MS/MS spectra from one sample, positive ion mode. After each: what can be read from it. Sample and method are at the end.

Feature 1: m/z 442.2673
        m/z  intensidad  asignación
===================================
     86.097          11   C5H12N+
    116.071           4 C5H10NO2+
    133.059           4
    147.075           7 C5H11N2O3+
    169.134          12 C9H17N2O+
    173.128          12 C8H17N2O2+
    183.150           8 C10H19N2O+
    188.069           6 C11H10NO2+
    195.113           8 C10H15N2O2+
    197.129          10 C10H17N2O2+
    211.146          15
    212.107           5 C14H14NO+
    213.124           4 C10H17N2O3+
    230.114          11
    232.127           7 C9H18N3O4+
    244.130         100 C10H18N3O4+
    245.135           8
    310.212           5 C16H28N3O3+
    329.184          22
    343.201           5
    360.688          17
    442.266          41 C20H36N5O6+ precursor
Assignment: Likely formula C20H35N5O6 ([M+H]+, ion C20H36N5O6+). Estimated probability 0.78. Observed at 1.1 min.

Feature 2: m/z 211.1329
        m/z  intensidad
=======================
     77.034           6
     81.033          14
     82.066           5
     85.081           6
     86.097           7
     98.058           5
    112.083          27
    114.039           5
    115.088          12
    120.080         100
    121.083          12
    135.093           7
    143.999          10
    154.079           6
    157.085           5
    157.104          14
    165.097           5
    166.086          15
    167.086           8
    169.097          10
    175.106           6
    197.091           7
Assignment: Small ions: 86.097 C5H12N+. No formula scored well. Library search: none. Observed at 1.2 min.

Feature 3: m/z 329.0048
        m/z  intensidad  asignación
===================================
     98.984         100  C2H4KO2+
    102.056          19  C4H8NO2+
    116.993           7
    130.012           8  C4H4NO4+
    130.047           9
    132.081           8   C9H10N+
    146.058          18
    148.102           9
    164.108          14 C10H14NO+
    174.988          23 C6H7O2S2+
    176.989          31
    188.072          18 C8H14NO2S+
    205.087          10
    211.138           9
    213.029           8 C6H10KN2O4+
    217.011          11
    244.130          14
    252.996          11
    281.168          10
    285.198           7
    310.122           8
    317.096           8
Assignment: [M+K]+ of C10H14N2O4S2; best candidate, uncertain: sultiame, NS(=O)(=O)c1ccc(N2CCCCS2(=O)=O)cc1. Estimated probability 0.57. Observed at 3.8 min.
Ranked candidates for C10H14N2O4S2 [M+K]+: 0.57 sultiame, NS(=O)(=O)c1ccc(N2CCCCS2(=O)=O)cc1 | 0.43 other

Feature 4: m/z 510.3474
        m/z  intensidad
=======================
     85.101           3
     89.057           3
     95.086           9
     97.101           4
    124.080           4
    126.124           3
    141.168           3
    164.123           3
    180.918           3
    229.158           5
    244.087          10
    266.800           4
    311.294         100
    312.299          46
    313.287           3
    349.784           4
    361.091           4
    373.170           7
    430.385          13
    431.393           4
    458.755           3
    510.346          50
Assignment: Small ions: 95.086 C7H11+. Ranked ion formulas (unconfirmed): C25H54NO5P2+ 0.10. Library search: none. Observed at 6.0 min.

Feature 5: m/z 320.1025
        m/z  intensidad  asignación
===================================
     76.978          11  C2H2ClO+
     80.946          15
     82.946          12
    151.153          10
    169.101           8   C13H13+
    171.077          15 C10H12NaO+
    176.145          18  C12H18N+
    184.888          11
    194.093          10
    212.081           9 C9H16ClNNaO+
    236.100          16
    252.091           9
    252.115         100 C14H19ClNO+ (CHNaO2 lost)
    253.112          22
    254.110          15
    261.115          13
    263.128          10
    274.102          10
    293.164          10
    303.115          10
    318.307          10
    320.105           9 C15H20ClNNaO3+ precursor
Assignment: Likely formula C15H20ClNO3 ([M+Na]+, ion C15H20ClNNaO3+). This scan alone may not settle the call. Estimated probability 0.83. Observed at 9.5 min.

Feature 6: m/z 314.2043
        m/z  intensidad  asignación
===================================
     86.095          17   C5H12N+
     98.095           9   C6H12N+
    104.051          10
    112.085           8  C5H10N3+
    112.111          26   C7H14N+
    141.136           5
    155.116          26 C8H15N2O+
    169.132          19 C9H17N2O+
    183.121           8
    188.092           7 C8H14NO4+
    195.075           4
    197.127          34 C10H17N2O2+
    200.148           7
    201.122         100 C9H17N2O3+
    202.088           4
    202.124           9
    213.085           8 C9H13N2O4+
    229.153          19 C11H21N2O3+ (C4H7NO lost)
    255.106           4
    272.133          49
    273.135           7
    314.204          21 C15H28N3O4+ precursor
Assignment: The ion is C15H28N3O4+. Likely class: Carboxylic acids and derivatives. This scan alone may not settle the call. Estimated probability 0.95. Observed at 2.3 min.

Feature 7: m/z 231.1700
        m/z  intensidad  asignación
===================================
     84.045           1
     84.080           3
     86.069           2
     86.096         100   C5H12N+
     87.099           5
    100.076           1
    118.085           4
    120.082           2
    129.101           1
    130.087           1
    156.071           2
    185.166           3
    190.062           2
    231.169          17 C11H23N2O3+ precursor
Assignment: Tentatively H-Ile-Val-OH, CCC(C)C(N)C(=O)NC(C(=O)O)C(C)C or a related isomer (C11H22N2O3, [M+H]+). Likely class: Carboxylic acids and derivatives. Estimated probability 0.56. Observed at 0.6 min.
Ranked candidates for C11H22N2O3 [M+H]+: 0.25 H-Ile-Val-OH, CCC(C)C(N)C(=O)NC(C(=O)O)C(C)C | 0.06 Leucylvaline, CC(C)CC(N)C(=O)NC(C(=O)O)C(C)C | 0.69 other

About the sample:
Source given for the study: Escherichia coli
Mass spectrometer: maXis 4G
Study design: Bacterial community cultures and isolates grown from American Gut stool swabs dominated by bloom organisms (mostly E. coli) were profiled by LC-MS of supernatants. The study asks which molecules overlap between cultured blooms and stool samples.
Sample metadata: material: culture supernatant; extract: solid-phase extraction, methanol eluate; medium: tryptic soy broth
Dataset: AMG Bloom Attack
